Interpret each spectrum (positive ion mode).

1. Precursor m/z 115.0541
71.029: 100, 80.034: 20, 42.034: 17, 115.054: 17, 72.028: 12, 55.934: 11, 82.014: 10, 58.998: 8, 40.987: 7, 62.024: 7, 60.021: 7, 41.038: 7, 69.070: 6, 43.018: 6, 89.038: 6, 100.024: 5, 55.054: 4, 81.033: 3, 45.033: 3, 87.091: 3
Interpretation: Best ion formula, uncertain: C9H7+. This ion alone may not settle the call. Some main peaks are unassigned, so the spectrum may be mixed. Observed at 347 s. Energy setting: 35.

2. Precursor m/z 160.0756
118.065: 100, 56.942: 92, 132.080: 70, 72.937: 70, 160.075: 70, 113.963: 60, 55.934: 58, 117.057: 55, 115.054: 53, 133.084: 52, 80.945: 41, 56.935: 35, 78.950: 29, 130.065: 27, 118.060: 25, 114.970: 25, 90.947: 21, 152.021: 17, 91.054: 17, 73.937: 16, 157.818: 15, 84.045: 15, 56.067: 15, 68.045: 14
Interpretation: Mass differences fit CO to 132.080, C2H2O to 118.065, CH3NO to 115.054. Fragment formulas: 132.080 C9H10N+, 130.065 C9H8N+, 118.065 C8H8N+, 115.054 C9H7+, 91.054 C7H7+, 84.045 C4H6NO+. [M+H]+ of C10H9NO; best candidate, uncertain: Indole-3-acetaldehyde, O=CCc1c[nH]c2ccccc12. Some main peaks are unassigned, so the spectrum may be mixed. The spectrum may be mixed. Observed at 348 s. Energy setting: 35.

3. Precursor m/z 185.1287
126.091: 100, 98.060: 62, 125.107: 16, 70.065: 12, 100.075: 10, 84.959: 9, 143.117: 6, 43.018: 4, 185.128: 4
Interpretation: Mass differences fit C2H4O2 to 125.107. Assigned ions: 126.091 C7H12NO+, 125.107 C7H13N2+, 98.060 C5H8NO+, 70.065 C4H8N+. Tentatively N-[3-(2-oxopyrrolidin-1-yl)propyl]acetamide, CC(=O)NCCCN1CCCC1=O or a related isomer (C9H16N2O2, [M+H]+). (p = 0.52). Observed at 349 s. Energy setting: 35.
Ranked candidates for C9H16N2O2 [M+H]+: N-[3-(2-oxopyrrolidin-1-yl)propyl]acetamide, CC(=O)NCCCN1CCCC1=O, p=46%; other, p=54%

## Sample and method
Source: Homo sapiens
Mass spectrometer: Thermo Orbitrap Fusion Lumos Tribrid
Material: bone marrow serum
Treatment: CD19 CAR T cell therapy
Time: day 28 after CAR T infusion
Clinical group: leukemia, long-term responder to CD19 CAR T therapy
Method: reversed-phase positive
Sample metadata: outcome: Long-term responders
Study: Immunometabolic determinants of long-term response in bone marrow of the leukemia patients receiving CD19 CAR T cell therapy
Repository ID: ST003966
